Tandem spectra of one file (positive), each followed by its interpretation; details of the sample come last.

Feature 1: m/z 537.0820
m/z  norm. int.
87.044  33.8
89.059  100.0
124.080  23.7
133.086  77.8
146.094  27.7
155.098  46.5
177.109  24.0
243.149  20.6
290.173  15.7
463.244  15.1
Fragments with one fitting formula: 89.059 C4H9O2+, 87.044 C4H7O2+. Possible markers: 89.059 (polyethylene glycol unit). Eluted at 243 s.

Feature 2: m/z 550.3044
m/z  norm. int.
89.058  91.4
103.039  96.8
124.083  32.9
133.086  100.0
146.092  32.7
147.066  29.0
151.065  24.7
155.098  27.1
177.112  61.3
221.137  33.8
Fragments with one fitting formula: 103.039 C4H7O3+. Eluted at 232 s.

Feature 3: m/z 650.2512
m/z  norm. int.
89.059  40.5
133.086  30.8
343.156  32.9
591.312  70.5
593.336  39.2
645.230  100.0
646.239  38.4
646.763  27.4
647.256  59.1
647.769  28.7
Fragments with one fitting formula: 133.086 C6H13O3+, 89.059 C4H9O2+. Possible markers: 133.086 (polyethylene glycol unit), 89.059 (polyethylene glycol unit). Eluted at 272 s.

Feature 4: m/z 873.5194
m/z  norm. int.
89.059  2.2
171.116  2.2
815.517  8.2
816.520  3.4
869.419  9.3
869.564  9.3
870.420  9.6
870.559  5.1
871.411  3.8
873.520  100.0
Fragments with one fitting formula: 171.116 C13H15+, 89.059 C4H9O2+. Possible markers: 89.059 (polyethylene glycol unit). Eluted at 378 s.

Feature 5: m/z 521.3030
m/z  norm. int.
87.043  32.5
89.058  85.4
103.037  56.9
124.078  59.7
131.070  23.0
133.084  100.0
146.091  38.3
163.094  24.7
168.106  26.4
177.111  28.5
Fragments with one fitting formula: 146.091 C5H12N3O2+, 131.070 C6H11O3+, 87.043 C4H7O2+. Eluted at 231 s.

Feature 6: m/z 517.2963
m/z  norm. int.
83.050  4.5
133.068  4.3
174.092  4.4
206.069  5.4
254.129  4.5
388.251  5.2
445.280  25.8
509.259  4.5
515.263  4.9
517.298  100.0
Losses from the precursor: C5H7NO3 to 388.251. Fragments with one fitting formula: 83.050 C5H7O+. Eluted at 271 s.

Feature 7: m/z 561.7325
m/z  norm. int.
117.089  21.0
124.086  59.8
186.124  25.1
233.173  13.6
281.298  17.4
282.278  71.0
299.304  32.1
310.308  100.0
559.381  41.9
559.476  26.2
Fragments with one fitting formula: 124.086 C6H10N3+. Eluted at 530 s.

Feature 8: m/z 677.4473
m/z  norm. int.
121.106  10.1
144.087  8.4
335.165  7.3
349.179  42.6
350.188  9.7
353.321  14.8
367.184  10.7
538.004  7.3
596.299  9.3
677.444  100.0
No confident match or formula. Eluted at 325 s.

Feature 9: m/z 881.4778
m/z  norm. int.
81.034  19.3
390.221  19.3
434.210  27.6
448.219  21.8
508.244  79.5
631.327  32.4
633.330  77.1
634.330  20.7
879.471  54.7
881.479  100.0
Fragments with one fitting formula: 81.034 C5H5O+. Eluted at 253 s.

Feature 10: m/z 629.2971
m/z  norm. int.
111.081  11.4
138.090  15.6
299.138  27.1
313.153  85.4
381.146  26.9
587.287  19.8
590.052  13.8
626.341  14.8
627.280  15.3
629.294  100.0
Best ion formula, uncertain: C33H42N4NaO7+. Class: Tetrapyrroles and derivatives. This ion alone may not settle the call. Eluted at 252 s.
Peak assignments: 111.081 = C7H11O+ | 299.138 = C17H19N2O3+ | 587.287 = C33H39N4O6+ loss of H3NaO | 629.294 = precursor

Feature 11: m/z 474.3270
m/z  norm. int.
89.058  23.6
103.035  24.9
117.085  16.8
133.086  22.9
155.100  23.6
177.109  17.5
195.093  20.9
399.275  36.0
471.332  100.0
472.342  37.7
Fragments with one fitting formula: 133.086 C6H13O3+. Possible markers: 133.086 (polyethylene glycol unit). Eluted at 439 s.

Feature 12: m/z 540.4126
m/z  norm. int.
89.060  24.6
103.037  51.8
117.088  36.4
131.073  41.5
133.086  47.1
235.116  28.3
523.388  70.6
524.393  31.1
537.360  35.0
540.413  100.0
Best ion formula, uncertain: C27H58NO9+. A better scan would help confirm this. Eluted at 413 s.

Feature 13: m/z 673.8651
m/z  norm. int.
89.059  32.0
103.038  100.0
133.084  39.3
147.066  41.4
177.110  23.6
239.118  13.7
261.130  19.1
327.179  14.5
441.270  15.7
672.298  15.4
Fragments with one fitting formula: 103.038 C4H7O3+, 89.059 C4H9O2+. Possible markers: 89.059 (polyethylene glycol unit). Eluted at 224 s.

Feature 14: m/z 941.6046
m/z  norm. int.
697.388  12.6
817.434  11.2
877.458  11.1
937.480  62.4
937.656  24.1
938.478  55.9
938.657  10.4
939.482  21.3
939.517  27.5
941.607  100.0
No annotation. Eluted at 405 s.

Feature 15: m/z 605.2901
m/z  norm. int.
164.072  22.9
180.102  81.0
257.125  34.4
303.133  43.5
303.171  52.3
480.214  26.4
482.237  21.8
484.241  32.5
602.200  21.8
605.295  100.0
No confident match or formula. Eluted at 240 s.

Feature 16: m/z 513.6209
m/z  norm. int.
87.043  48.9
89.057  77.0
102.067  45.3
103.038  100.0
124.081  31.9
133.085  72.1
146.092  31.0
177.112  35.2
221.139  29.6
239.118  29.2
Fragments with one fitting formula: 146.092 C5H12N3O2+, 103.038 C4H7O3+, 87.043 C4H7O2+. Eluted at 229 s.

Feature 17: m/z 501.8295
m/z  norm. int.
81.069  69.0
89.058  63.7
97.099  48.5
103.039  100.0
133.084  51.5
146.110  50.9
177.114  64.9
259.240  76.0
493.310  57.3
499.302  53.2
Fragments with one fitting formula: 103.039 C4H7O3+, 81.069 C6H9+. Eluted at 404 s.

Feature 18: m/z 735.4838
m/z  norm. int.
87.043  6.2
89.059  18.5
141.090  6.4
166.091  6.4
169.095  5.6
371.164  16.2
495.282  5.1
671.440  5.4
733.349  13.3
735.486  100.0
Fragments with one fitting formula: 89.059 C4H9O2+, 87.043 C4H7O2+. Possible markers: 89.059 (polyethylene glycol unit). Eluted at 341 s.

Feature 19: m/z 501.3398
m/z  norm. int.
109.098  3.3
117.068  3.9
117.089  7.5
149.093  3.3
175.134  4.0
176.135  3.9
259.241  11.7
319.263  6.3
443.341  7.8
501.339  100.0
Not annotated. Eluted at 414 s.

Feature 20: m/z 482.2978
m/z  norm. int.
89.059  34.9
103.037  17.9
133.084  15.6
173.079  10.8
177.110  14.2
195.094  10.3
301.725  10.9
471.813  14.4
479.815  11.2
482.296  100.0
Fragments with one fitting formula: 89.059 C4H9O2+. Possible markers: 89.059 (polyethylene glycol unit). Eluted at 405 s.

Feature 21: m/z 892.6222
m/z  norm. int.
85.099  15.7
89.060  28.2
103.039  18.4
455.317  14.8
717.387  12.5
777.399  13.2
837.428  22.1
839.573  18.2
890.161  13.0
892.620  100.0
Fragments with one fitting formula: 103.039 C4H7O3+, 89.060 C4H9O2+. Possible markers: 89.060 (polyethylene glycol unit). Eluted at 405 s.

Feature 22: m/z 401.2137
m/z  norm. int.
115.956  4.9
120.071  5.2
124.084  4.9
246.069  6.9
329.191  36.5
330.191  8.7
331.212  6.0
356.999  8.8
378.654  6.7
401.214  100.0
Unknown. Eluted at 228 s.

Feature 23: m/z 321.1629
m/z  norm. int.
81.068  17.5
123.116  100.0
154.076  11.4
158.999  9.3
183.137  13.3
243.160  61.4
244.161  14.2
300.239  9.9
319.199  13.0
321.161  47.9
No confident match or formula. Eluted at 301 s.

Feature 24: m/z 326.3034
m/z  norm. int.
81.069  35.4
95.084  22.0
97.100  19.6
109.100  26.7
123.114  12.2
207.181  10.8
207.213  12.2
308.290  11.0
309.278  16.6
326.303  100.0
Composition C20H40NO2+; not identified further. Eluted at 414 s.

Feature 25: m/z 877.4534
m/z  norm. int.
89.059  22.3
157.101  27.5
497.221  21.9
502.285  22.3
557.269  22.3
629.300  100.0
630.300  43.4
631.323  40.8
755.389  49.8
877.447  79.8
Fragments with one fitting formula: 157.101 C12H13+, 89.059 C4H9O2+. Possible markers: 89.059 (polyethylene glycol unit). Eluted at 269 s.

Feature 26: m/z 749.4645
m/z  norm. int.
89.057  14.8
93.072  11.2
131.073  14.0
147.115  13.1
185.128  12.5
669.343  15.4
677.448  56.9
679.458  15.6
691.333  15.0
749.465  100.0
Best ion formula, uncertain: C36H70NaO14+. This ion alone may not settle the call. Eluted at 339 s.

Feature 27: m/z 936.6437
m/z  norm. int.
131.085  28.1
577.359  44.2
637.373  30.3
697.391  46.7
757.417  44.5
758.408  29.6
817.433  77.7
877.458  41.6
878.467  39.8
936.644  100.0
Fragments with one fitting formula: 131.085 C10H11+. Eluted at 404 s.

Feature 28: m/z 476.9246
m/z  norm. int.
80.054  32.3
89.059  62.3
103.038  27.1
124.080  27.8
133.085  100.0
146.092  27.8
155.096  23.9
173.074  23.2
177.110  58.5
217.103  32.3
Fragments with one fitting formula: 146.092 C5H12N3O2+, 103.038 C4H7O3+, 89.059 C4H9O2+. Possible markers: 89.059 (polyethylene glycol unit). Eluted at 225 s.

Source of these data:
Organism or sample type: Homo sapiens
Acquired on: maXis impact HD
Sample: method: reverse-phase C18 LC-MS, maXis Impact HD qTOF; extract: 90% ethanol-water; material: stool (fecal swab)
Title: American Gut Phase 1 - Metabolomics
Accession: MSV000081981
